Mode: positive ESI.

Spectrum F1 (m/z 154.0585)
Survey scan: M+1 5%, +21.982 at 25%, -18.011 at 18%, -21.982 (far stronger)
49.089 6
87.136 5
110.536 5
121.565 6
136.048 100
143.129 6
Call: Likely formula C4H9N3O2 ([M+Na]+, ion C4H9N3NaO2+). Likely class: Carboxylic acids and derivatives. A better scan would help confirm this. Estimated probability 0.71. Eluted at 534 s. CE 50.
Structure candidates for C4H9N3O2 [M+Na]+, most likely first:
  Creatine, CN(CC(=O)O)C(=N)N (0.33)
  3-Guanidinopropionic acid, NC(N)=NCCC(=O)O (0.04)
  not listed (0.63)
Annotated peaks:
  136.048: C4H7N3NaO+ (H2O lost)

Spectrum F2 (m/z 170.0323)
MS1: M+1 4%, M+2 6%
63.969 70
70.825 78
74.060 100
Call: Composition C4H9KN3O2+; not identified further. Another ion of the same compound would help confirm this. Some main peaks are unassigned, so the spectrum may be mixed. Eluted at 534 s. CE 50.

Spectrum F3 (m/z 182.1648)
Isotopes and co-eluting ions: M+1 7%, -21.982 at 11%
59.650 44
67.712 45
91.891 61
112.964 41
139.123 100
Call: Ion formula probably C10H20N3+. Some main peaks are unassigned, so the spectrum may be mixed. Eluted at 534 s. CE 50.

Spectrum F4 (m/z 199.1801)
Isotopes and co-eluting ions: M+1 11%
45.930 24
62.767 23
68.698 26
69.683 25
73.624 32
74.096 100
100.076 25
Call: Likely formula C11H22N2O ([M+H]+, ion C11H23N2O+). Some main peaks are unassigned, so the spectrum may be mixed. Eluted at 535 s. CE 50.

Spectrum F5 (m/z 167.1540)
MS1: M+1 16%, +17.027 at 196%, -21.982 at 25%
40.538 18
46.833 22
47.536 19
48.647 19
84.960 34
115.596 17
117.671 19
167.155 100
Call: Composition C10H19N2+; not identified further. A better scan would help confirm this. Some main peaks are unassigned, so the spectrum may be mixed. Eluted at 535 s. CE 50.

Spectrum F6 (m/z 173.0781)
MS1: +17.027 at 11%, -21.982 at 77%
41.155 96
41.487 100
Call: Composition C6H14NaO4+; not identified further. Another ion of the same compound would help confirm this. Some main peaks are unassigned, so the spectrum may be mixed. Eluted at 535 s. CE 50.

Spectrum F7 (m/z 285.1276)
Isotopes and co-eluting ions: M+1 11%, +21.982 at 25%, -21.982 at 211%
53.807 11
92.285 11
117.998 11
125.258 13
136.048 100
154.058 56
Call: Tentatively Creatine, CN(CC(=O)O)C(=N)N (C4H9N3O2, [2M+Na]+). Likely class: Carboxylic acids and derivatives. Another ion of the same compound would help confirm this. Estimated probability 0.69. Eluted at 535 s. CE 50.
Annotated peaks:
  154.058: C4H9N3NaO2+
  136.048: C4H7N3NaO+

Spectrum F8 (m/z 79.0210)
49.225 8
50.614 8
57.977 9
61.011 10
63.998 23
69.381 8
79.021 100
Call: Likely formula C2H6OS ([M+H]+, ion C2H7OS+). Estimated probability 0.83. Eluted at 535 s. CE 50.
Structure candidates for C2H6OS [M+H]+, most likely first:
  Dimethyl sulfoxide, C[S+](C)[O-] (0.37)
  2-Mercaptoethanol, OCCS (0.09)
  1-sulfanylethanol, CC(O)S (0.05)
  not listed (0.49)
Annotated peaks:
  79.021: C2H7OS+ (precursor)
  61.011: C2H5S+ (H2O lost)

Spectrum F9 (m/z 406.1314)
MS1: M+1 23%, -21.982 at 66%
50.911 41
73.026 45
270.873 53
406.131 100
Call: Composition C14H25NNaO11+; not identified further. A better scan would help confirm this. Eluted at 535 s. CE 50.

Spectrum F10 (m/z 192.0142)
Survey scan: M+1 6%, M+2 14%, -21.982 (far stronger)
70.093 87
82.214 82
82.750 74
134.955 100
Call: Ion formula probably C4H8KN3NaO2+. Another ion of the same compound would help confirm this. Some main peaks are unassigned, so the spectrum may be mixed. Eluted at 536 s. CE 50.

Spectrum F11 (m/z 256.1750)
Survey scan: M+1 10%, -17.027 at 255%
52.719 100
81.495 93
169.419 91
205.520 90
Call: Ion formula probably C10H26NO6+. Another ion of the same compound would help confirm this. Some main peaks are unassigned, so the spectrum may be mixed. Eluted at 536 s. CE 50.

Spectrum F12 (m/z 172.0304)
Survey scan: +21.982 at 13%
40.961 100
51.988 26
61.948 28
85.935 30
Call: Reads as inorganic or metal-containing ion. Estimated probability 0.65. Eluted at 536 s. CE 50.

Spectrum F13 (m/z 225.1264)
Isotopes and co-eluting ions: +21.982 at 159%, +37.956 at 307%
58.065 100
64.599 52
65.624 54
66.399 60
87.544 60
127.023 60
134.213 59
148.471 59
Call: Composition C8H21N2O3S+; not identified further. A better scan would help confirm this. Some main peaks are unassigned, so the spectrum may be mixed. Eluted at 536 s. CE 50.

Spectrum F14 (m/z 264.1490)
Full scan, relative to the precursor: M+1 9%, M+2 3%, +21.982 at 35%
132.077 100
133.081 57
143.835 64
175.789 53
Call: Composition C8H19N6O4+; not identified further. The selected precursor is its M+1 isotope peak. Eluted at 536 s. CE 50.

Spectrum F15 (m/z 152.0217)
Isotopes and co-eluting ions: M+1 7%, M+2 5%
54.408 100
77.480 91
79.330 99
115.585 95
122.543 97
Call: Composition C4H7KN3O+; not identified further. Another ion of the same compound would help confirm this. Some main peaks are unassigned, so the spectrum may be mixed. Eluted at 536 s. CE 50.

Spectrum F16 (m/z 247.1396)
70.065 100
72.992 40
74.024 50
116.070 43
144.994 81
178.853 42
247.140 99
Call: Ion formula probably C9H19N4O4+. A better scan would help confirm this. Estimated probability 0.87. The spectrum may be mixed. Eluted at 536 s. CE 50.
Annotated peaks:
  247.140: C9H19N4O4+ (precursor)
  116.070: C5H10NO2+
  74.024: C2H4NO2+
  72.992: C2HO3+
  70.065: C4H8N+

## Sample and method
Mass spectrometer: Thermo Orbitrap Exploris 240
Run type: pooled QC
Sample: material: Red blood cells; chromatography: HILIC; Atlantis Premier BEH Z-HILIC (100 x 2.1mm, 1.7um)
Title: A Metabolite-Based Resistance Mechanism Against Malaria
